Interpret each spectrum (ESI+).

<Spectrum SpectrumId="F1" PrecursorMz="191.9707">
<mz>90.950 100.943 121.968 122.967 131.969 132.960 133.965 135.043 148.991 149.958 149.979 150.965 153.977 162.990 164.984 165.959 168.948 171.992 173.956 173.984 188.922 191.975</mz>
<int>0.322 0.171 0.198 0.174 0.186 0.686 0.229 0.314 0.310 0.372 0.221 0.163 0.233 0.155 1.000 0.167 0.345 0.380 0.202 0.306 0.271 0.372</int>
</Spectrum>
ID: Likely inorganic or metal-containing ion. This scan alone may not settle the call. (p = 0.77). RT 15.0 min.

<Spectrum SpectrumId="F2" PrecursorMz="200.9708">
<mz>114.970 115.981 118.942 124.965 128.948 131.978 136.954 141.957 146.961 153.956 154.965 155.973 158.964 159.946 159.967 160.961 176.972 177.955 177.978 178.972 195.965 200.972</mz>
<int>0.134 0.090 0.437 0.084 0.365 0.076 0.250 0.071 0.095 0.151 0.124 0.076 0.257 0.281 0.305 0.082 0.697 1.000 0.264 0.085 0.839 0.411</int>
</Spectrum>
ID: Likely inorganic or metal-containing ion. (p = 0.80). RT 14.8 min.

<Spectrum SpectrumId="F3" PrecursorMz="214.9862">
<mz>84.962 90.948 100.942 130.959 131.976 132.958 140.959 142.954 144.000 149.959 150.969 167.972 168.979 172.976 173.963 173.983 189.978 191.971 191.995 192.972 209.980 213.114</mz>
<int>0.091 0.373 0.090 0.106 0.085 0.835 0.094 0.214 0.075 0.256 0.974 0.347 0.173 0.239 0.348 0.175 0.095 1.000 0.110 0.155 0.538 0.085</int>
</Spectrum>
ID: Likely inorganic or metal-containing ion. (p = 0.80). RT 15.0 min.

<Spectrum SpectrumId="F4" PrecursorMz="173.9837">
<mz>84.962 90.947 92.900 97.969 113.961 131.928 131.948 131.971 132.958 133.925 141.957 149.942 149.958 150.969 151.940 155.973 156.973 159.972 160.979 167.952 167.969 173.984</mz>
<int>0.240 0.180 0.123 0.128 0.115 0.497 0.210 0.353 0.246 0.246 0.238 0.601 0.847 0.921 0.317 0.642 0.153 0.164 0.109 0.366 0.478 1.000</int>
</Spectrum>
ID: Likely inorganic or metal-containing ion. This scan alone may not settle the call. (p = 0.78). RT 14.9 min.

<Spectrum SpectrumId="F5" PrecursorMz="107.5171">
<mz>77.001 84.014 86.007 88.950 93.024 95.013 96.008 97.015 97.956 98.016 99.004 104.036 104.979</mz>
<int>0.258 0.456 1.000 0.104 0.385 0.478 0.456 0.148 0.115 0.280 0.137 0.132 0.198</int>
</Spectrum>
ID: No confident formula. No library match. RT 14.9 min.

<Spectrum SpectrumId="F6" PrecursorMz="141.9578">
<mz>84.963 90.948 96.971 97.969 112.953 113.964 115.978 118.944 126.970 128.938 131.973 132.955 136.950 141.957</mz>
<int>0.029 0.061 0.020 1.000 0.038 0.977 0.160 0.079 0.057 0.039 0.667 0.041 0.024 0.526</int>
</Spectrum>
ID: Likely inorganic or metal-containing ion. (p = 0.80). RT 14.9 min.

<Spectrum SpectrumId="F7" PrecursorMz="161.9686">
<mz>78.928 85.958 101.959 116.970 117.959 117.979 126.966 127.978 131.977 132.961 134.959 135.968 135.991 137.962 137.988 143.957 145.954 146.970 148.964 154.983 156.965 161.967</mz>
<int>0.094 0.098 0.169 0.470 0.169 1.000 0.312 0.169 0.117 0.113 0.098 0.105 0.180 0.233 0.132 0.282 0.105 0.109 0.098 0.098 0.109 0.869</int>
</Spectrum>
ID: Likely inorganic or metal-containing ion. This scan alone may not settle the call. (p = 0.78). RT 14.7 min.

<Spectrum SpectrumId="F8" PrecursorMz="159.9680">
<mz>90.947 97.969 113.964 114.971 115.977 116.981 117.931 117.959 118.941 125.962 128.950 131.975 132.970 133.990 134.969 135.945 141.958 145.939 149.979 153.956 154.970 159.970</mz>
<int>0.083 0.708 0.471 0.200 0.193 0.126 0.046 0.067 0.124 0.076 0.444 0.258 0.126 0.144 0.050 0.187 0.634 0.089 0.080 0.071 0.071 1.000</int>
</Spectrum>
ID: Likely inorganic or metal-containing ion. (p = 0.80). RT 14.9 min.

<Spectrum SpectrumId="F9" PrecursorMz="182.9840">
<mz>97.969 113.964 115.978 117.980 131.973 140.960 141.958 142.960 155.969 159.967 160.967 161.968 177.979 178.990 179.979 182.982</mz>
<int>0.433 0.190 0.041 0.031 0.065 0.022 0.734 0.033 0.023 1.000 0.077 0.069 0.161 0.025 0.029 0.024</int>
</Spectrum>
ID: Likely inorganic or metal-containing ion. (p = 0.80). RT 14.8 min.

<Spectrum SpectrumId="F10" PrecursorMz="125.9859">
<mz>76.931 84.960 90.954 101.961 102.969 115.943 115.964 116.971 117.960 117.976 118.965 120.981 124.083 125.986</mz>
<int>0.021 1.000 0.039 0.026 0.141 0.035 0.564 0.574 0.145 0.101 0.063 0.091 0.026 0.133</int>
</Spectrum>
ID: Likely inorganic or metal-containing ion. (p = 0.80). RT 14.7 min.

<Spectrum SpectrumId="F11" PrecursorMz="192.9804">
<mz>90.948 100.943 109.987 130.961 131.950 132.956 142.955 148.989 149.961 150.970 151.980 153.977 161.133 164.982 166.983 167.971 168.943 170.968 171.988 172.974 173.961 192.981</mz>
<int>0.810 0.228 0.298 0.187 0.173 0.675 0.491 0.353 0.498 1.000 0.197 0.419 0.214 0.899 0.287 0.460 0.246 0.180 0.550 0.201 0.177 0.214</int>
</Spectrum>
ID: Likely inorganic or metal-containing ion. This scan alone may not settle the call. (p = 0.77). RT 15.0 min.

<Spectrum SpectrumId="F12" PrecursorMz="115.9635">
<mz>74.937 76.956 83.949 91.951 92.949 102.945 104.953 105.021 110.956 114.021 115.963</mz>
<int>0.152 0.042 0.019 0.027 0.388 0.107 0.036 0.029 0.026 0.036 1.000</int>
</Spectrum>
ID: Likely inorganic or metal-containing ion. (p = 0.80). RT 14.7 min.

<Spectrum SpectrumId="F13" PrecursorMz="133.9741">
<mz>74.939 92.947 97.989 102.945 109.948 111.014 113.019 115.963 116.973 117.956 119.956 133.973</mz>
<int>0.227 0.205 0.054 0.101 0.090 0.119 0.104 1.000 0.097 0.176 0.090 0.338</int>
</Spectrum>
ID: Likely inorganic or metal-containing ion. (p = 0.80). RT 14.7 min.

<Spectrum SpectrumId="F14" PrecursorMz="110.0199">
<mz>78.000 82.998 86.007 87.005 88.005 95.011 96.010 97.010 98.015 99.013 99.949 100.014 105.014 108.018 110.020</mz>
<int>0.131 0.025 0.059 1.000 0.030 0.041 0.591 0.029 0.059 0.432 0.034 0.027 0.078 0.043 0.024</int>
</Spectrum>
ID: Reads as magnesium adduct ion (MgC2H7O2Na+). This scan alone may not settle the call. (p = 0.80). RT 14.9 min.

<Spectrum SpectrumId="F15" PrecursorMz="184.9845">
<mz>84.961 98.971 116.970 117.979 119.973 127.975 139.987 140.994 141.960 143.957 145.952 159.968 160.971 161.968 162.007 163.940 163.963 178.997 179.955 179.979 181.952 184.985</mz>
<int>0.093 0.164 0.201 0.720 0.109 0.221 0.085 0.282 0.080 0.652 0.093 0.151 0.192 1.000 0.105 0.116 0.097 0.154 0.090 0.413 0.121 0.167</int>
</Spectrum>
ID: Likely inorganic or metal-containing ion. (p = 0.80). RT 14.8 min.

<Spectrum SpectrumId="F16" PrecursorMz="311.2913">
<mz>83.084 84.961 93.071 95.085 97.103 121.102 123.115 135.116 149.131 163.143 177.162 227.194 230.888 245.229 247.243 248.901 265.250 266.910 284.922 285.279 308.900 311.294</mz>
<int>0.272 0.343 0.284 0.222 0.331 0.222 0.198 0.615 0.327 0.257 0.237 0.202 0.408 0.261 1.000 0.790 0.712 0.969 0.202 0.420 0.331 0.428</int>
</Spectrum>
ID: Ion formula probably C20H39O2+. Some main peaks are unassigned, so the spectrum may be mixed. RT 15.0 min.

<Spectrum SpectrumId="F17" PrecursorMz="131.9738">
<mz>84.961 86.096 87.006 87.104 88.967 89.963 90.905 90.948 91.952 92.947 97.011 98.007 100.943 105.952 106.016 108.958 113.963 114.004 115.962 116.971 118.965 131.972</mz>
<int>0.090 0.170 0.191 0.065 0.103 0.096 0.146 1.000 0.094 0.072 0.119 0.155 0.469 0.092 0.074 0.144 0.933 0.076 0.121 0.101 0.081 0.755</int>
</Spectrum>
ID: Likely inorganic or metal-containing ion. (p = 0.80). RT 14.9 min.

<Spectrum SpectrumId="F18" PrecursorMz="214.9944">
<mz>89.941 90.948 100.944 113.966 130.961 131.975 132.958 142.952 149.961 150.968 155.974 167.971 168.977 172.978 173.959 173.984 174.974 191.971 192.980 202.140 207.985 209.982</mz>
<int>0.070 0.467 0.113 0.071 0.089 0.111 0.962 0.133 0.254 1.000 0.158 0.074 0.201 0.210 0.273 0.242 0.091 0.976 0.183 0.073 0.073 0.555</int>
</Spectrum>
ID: Likely inorganic or metal-containing ion. (p = 0.80). RT 15.0 min.

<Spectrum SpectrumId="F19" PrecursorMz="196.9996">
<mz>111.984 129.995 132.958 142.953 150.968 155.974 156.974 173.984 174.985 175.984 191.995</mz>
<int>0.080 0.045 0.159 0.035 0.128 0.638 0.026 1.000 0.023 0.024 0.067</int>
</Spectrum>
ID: Likely inorganic or metal-containing ion. (p = 0.80). RT 14.9 min.

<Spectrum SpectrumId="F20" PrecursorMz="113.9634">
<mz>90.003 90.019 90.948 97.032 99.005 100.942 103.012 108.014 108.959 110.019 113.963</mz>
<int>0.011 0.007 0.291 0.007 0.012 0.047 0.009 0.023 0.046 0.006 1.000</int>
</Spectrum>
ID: Likely inorganic or metal-containing ion. (p = 0.80). RT 14.8 min.

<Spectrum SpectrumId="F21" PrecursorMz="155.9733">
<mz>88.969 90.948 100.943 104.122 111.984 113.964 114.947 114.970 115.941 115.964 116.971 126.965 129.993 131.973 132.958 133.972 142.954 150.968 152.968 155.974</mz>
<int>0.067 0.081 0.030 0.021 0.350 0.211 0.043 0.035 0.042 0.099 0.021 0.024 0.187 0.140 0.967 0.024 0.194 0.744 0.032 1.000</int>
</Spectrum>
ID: Likely inorganic or metal-containing ion. (p = 0.80). RT 14.9 min.

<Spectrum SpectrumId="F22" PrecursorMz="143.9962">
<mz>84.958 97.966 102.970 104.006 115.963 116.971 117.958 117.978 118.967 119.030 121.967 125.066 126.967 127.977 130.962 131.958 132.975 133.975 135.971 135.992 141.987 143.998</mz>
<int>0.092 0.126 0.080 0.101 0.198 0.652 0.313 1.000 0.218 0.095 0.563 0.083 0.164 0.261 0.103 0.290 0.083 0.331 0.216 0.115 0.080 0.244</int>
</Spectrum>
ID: Likely inorganic or metal-containing ion. (p = 0.80). RT 14.8 min.

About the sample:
Source: Mus musculus
Instrument: maXis
Preparation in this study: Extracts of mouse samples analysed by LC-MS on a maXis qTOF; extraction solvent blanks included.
This injection: model: MUP-uPA; genotype: wild type
Study: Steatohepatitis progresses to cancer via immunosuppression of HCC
